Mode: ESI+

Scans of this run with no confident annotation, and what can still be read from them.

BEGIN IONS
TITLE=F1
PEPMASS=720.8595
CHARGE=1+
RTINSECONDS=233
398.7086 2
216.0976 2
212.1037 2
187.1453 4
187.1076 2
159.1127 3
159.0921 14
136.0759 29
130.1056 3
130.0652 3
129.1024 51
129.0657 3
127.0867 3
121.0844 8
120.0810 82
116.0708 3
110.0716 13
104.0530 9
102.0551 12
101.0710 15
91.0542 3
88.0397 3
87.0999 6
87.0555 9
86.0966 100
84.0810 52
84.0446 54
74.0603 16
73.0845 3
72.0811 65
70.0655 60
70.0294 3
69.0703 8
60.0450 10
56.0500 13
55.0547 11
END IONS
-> Small ions: 159.0921 C10H11N2+, 136.0759 C8H10NO+, 129.1024 C6H13N2O+, 120.0810 C8H10N+, 102.0551 C4H8NO2+, 101.0710 C4H9N2O+, 87.0555 C3H7N2O+, 86.0966 C5H12N+, 84.0810 C5H10N+, 84.0446 C4H6NO+, 74.0603 C3H8NO+, 72.0811 C4H10N+, 70.0655 C4H8N+, 69.0703 C5H9+, 60.0450 C2H6NO+, 56.0500 C3H6N+, 55.0547 C4H7+.

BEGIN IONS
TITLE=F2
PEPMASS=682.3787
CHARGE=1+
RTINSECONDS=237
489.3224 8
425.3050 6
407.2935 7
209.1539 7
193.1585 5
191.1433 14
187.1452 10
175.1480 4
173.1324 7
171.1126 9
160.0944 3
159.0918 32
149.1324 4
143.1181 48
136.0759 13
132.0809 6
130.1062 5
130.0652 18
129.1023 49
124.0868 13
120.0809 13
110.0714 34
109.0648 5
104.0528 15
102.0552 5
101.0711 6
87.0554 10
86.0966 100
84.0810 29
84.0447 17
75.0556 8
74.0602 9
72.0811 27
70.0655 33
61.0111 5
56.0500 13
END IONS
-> Small ions: 173.1324 C13H17+, 159.0918 C10H11N2+, 143.1181 C7H15N2O+, 136.0759 C8H10NO+, 132.0809 C9H10N+, 130.0652 C9H8N+, 129.1023 C6H13N2O+, 124.0868 C6H10N3+, 120.0809 C8H10N+, 110.0714 C5H8N3+, 102.0552 C4H8NO2+, 101.0711 C4H9N2O+, 87.0554 C3H7N2O+, 86.0966 C5H12N+, 84.0810 C5H10N+, 84.0447 C4H6NO+, 75.0556 C2H7N2O+, 74.0602 C3H8NO+, 72.0811 C4H10N+, 70.0655 C4H8N+, 56.0500 C3H6N+.

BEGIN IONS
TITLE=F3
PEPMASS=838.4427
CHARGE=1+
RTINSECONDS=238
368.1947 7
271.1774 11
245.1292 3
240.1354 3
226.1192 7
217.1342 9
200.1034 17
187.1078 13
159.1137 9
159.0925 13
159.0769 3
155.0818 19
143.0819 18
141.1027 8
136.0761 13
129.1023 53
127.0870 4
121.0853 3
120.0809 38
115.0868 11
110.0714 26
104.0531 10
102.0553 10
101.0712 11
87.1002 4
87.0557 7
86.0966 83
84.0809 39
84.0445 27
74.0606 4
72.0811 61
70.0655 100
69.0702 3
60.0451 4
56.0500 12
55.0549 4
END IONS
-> Small ions: 159.0925 C10H11N2+, 155.0818 C7H11N2O2+, 143.0819 C6H11N2O2+, 141.1027 C7H13N2O+, 136.0761 C8H10NO+, 129.1023 C6H13N2O+, 120.0809 C8H10N+, 115.0868 C5H11N2O+, 110.0714 C5H8N3+, 102.0553 C4H8NO2+, 101.0712 C4H9N2O+, 87.0557 C3H7N2O+, 86.0966 C5H12N+, 84.0809 C5H10N+, 84.0445 C4H6NO+, 72.0811 C4H10N+, 70.0655 C4H8N+, 56.0500 C3H6N+.

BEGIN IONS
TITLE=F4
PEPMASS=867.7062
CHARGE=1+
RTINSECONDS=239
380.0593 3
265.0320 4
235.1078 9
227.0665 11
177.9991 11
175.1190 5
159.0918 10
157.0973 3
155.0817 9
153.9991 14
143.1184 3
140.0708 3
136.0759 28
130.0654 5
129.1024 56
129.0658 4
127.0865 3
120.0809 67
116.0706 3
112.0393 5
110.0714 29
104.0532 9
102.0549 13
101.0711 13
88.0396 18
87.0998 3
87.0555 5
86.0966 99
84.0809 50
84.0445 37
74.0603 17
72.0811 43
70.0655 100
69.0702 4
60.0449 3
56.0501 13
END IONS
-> Small ions: 159.0918 C10H11N2+, 155.0817 C7H11N2O2+, 136.0759 C8H10NO+, 129.1024 C6H13N2O+, 120.0809 C8H10N+, 112.0393 C5H6NO2+, 110.0714 C5H8N3+, 102.0549 C4H8NO2+, 101.0711 C4H9N2O+, 88.0396 C3H6NO2+, 87.0555 C3H7N2O+, 86.0966 C5H12N+, 84.0809 C5H10N+, 84.0445 C4H6NO+, 74.0603 C3H8NO+, 72.0811 C4H10N+, 70.0655 C4H8N+, 56.0501 C3H6N+.

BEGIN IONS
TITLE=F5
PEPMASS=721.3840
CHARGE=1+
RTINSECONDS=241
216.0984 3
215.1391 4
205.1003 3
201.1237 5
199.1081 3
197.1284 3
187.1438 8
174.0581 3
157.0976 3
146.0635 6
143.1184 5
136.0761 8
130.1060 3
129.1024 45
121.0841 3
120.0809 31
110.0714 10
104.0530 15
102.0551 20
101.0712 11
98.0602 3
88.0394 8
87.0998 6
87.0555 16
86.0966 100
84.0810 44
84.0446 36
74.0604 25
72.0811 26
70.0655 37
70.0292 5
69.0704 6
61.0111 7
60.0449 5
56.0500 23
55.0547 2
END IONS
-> Small ions: 143.1184 C7H15N2O+, 136.0761 C8H10NO+, 129.1024 C6H13N2O+, 120.0809 C8H10N+, 110.0714 C5H8N3+, 102.0551 C4H8NO2+, 101.0712 C4H9N2O+, 88.0394 C3H6NO2+, 87.0555 C3H7N2O+, 86.0966 C5H12N+, 84.0810 C5H10N+, 84.0446 C4H6NO+, 74.0604 C3H8NO+, 72.0811 C4H10N+, 70.0655 C4H8N+, 69.0704 C5H9+, 56.0500 C3H6N+.

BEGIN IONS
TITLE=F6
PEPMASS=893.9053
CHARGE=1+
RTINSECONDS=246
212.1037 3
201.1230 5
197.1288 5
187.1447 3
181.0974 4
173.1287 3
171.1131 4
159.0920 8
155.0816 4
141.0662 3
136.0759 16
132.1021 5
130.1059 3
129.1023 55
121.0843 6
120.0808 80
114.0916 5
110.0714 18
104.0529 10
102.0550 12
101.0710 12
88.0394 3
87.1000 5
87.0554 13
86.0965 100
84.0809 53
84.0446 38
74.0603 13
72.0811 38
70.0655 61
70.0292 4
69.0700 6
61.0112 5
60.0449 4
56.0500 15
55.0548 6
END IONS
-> Small ions: 159.0920 C10H11N2+, 136.0759 C8H10NO+, 129.1023 C6H13N2O+, 120.0808 C8H10N+, 110.0714 C5H8N3+, 102.0550 C4H8NO2+, 101.0710 C4H9N2O+, 87.0554 C3H7N2O+, 86.0965 C5H12N+, 84.0809 C5H10N+, 84.0446 C4H6NO+, 74.0603 C3H8NO+, 72.0811 C4H10N+, 70.0655 C4H8N+, 69.0700 C5H9+, 56.0500 C3H6N+, 55.0548 C4H7+.

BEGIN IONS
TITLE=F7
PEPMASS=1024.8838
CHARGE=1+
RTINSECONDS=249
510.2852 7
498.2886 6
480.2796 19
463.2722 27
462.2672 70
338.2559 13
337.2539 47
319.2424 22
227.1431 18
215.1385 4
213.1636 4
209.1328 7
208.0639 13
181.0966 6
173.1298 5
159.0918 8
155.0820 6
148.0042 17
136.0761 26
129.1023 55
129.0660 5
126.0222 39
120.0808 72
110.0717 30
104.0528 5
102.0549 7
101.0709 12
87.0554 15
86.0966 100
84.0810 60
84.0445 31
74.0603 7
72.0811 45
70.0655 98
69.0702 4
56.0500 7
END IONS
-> Small ions: 159.0918 C10H11N2+, 155.0820 C7H11N2O2+, 136.0761 C8H10NO+, 129.1023 C6H13N2O+, 129.0660 C5H9N2O2+, 120.0808 C8H10N+, 102.0549 C4H8NO2+, 101.0709 C4H9N2O+, 87.0554 C3H7N2O+, 86.0966 C5H12N+, 84.0810 C5H10N+, 84.0445 C4H6NO+, 74.0603 C3H8NO+, 72.0811 C4H10N+, 70.0655 C4H8N+, 56.0500 C3H6N+.

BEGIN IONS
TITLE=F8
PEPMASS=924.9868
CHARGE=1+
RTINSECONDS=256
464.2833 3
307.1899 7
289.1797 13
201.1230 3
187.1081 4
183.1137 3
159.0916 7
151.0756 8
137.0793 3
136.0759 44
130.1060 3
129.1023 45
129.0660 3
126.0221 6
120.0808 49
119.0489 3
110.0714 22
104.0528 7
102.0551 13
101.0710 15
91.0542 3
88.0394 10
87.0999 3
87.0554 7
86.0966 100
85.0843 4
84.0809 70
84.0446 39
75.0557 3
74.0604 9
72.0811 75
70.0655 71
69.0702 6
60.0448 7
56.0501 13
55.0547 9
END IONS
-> Small ions: 159.0916 C10H11N2+, 136.0759 C8H10NO+, 129.1023 C6H13N2O+, 120.0808 C8H10N+, 110.0714 C5H8N3+, 102.0551 C4H8NO2+, 101.0710 C4H9N2O+, 88.0394 C3H6NO2+, 87.0554 C3H7N2O+, 86.0966 C5H12N+, 84.0809 C5H10N+, 84.0446 C4H6NO+, 74.0604 C3H8NO+, 72.0811 C4H10N+, 70.0655 C4H8N+, 69.0702 C5H9+, 60.0448 C2H6NO+, 56.0501 C3H6N+, 55.0547 C4H7+.

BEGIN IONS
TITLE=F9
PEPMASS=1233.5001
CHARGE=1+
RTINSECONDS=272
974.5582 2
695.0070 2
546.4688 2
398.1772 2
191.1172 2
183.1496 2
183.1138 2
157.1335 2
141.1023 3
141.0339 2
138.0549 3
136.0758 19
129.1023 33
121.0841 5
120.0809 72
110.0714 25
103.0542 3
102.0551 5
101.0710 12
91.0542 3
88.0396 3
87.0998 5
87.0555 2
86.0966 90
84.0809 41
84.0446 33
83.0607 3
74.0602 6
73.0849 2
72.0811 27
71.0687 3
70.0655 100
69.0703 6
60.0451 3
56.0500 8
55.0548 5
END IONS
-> Small ions: 136.0758 C8H10NO+, 129.1023 C6H13N2O+, 120.0809 C8H10N+, 110.0714 C5H8N3+, 102.0551 C4H8NO2+, 101.0710 C4H9N2O+, 86.0966 C5H12N+, 84.0809 C5H10N+, 84.0446 C4H6NO+, 74.0602 C3H8NO+, 72.0811 C4H10N+, 70.0655 C4H8N+, 69.0703 C5H9+, 56.0500 C3H6N+, 55.0548 C4H7+.

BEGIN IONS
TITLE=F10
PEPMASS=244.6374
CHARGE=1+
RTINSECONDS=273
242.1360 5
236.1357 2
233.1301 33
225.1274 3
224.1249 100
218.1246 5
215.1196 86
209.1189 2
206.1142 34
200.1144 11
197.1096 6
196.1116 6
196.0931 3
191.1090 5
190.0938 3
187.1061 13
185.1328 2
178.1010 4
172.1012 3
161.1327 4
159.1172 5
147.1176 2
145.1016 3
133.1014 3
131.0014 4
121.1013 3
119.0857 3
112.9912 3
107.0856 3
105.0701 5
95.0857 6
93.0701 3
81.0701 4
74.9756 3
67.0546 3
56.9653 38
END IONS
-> No confident match or formula.

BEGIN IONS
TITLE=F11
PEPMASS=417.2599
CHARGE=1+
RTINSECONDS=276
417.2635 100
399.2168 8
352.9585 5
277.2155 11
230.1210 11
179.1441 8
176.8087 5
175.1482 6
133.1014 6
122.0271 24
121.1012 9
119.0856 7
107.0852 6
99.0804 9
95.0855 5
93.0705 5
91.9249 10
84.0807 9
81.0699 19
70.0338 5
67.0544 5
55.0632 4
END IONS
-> Small ions: 133.1014 C10H13+, 121.1012 C9H13+, 119.0856 C9H11+, 107.0852 C8H11+, 99.0804 C6H11O+, 95.0855 C7H11+, 93.0705 C7H9+, 84.0807 C5H10N+, 81.0699 C6H9+, 67.0544 C5H7+.

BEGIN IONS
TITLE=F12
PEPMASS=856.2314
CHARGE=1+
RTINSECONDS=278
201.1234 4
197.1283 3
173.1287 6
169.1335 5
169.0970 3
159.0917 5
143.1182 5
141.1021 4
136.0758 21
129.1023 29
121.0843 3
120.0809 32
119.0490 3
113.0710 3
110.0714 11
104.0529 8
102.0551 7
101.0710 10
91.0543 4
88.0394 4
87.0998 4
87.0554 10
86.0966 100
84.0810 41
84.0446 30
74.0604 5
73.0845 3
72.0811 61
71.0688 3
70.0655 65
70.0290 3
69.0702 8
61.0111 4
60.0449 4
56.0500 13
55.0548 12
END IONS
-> Small ions: 173.1287 C8H17N2O2+, 159.0917 C10H11N2+, 136.0758 C8H10NO+, 129.1023 C6H13N2O+, 120.0809 C8H10N+, 110.0714 C5H8N3+, 102.0551 C4H8NO2+, 101.0710 C4H9N2O+, 87.0554 C3H7N2O+, 86.0966 C5H12N+, 84.0810 C5H10N+, 84.0446 C4H6NO+, 74.0604 C3H8NO+, 72.0811 C4H10N+, 70.0655 C4H8N+, 69.0702 C5H9+, 56.0500 C3H6N+, 55.0548 C4H7+.

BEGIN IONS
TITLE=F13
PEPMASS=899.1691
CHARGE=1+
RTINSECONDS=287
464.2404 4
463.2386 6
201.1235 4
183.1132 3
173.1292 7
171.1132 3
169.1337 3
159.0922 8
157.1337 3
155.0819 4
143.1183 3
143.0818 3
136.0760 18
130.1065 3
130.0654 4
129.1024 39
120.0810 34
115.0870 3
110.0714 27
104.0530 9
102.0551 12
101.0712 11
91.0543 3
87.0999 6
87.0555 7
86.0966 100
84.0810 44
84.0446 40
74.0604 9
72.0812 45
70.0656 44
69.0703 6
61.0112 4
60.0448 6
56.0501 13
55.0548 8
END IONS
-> Small ions: 159.0922 C10H11N2+, 136.0760 C8H10NO+, 129.1024 C6H13N2O+, 120.0810 C8H10N+, 110.0714 C5H8N3+, 102.0551 C4H8NO2+, 101.0712 C4H9N2O+, 87.0555 C3H7N2O+, 86.0966 C5H12N+, 84.0810 C5H10N+, 84.0446 C4H6NO+, 74.0604 C3H8NO+, 72.0812 C4H10N+, 70.0656 C4H8N+, 69.0703 C5H9+, 60.0448 C2H6NO+, 56.0501 C3H6N+, 55.0548 C4H7+.

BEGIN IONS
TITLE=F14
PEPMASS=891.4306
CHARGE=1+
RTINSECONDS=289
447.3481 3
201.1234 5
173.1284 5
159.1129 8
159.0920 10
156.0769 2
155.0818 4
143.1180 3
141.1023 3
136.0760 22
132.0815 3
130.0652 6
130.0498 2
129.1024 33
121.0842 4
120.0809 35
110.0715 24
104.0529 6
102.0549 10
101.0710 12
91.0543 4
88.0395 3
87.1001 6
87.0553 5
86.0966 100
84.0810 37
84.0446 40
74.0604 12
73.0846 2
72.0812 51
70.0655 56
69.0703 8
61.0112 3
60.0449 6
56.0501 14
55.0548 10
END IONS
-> Small ions: 159.1129 C7H15N2O2+, 159.0920 C10H11N2+, 136.0760 C8H10NO+, 130.0652 C9H8N+, 129.1024 C6H13N2O+, 120.0809 C8H10N+, 110.0715 C5H8N3+, 102.0549 C4H8NO2+, 101.0710 C4H9N2O+, 86.0966 C5H12N+, 84.0810 C5H10N+, 84.0446 C4H6NO+, 74.0604 C3H8NO+, 72.0812 C4H10N+, 70.0655 C4H8N+, 69.0703 C5H9+, 60.0449 C2H6NO+, 56.0501 C3H6N+, 55.0548 C4H7+.

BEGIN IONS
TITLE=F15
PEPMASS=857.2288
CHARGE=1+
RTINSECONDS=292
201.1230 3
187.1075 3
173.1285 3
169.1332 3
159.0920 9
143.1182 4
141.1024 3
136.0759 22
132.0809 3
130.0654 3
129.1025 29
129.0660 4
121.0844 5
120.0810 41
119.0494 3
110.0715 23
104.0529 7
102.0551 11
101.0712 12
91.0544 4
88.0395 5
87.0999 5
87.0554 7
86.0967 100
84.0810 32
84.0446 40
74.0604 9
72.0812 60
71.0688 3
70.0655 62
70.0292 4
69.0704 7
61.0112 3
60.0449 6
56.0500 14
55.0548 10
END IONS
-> Small ions: 159.0920 C10H11N2+, 136.0759 C8H10NO+, 129.1025 C6H13N2O+, 120.0810 C8H10N+, 110.0715 C5H8N3+, 102.0551 C4H8NO2+, 101.0712 C4H9N2O+, 88.0395 C3H6NO2+, 87.0554 C3H7N2O+, 86.0967 C5H12N+, 84.0810 C5H10N+, 84.0446 C4H6NO+, 74.0604 C3H8NO+, 72.0812 C4H10N+, 70.0655 C4H8N+, 69.0704 C5H9+, 60.0449 C2H6NO+, 56.0500 C3H6N+, 55.0548 C4H7+.

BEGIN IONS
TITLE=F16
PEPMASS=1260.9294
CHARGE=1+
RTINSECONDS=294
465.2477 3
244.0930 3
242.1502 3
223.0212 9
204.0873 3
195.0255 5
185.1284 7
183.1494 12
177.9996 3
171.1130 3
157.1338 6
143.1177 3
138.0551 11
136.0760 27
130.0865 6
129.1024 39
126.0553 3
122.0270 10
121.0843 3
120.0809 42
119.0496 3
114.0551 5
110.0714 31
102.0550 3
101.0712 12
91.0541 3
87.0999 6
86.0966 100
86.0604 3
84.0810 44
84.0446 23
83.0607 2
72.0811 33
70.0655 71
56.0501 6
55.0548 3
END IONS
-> Small ions: 157.1338 C8H17N2O+, 138.0551 C7H8NO2+, 136.0760 C8H10NO+, 130.0865 C6H12NO2+, 129.1024 C6H13N2O+, 120.0809 C8H10N+, 114.0551 C5H8NO2+, 110.0714 C5H8N3+, 101.0712 C4H9N2O+, 86.0966 C5H12N+, 84.0810 C5H10N+, 84.0446 C4H6NO+, 72.0811 C4H10N+, 70.0655 C4H8N+, 56.0501 C3H6N+.
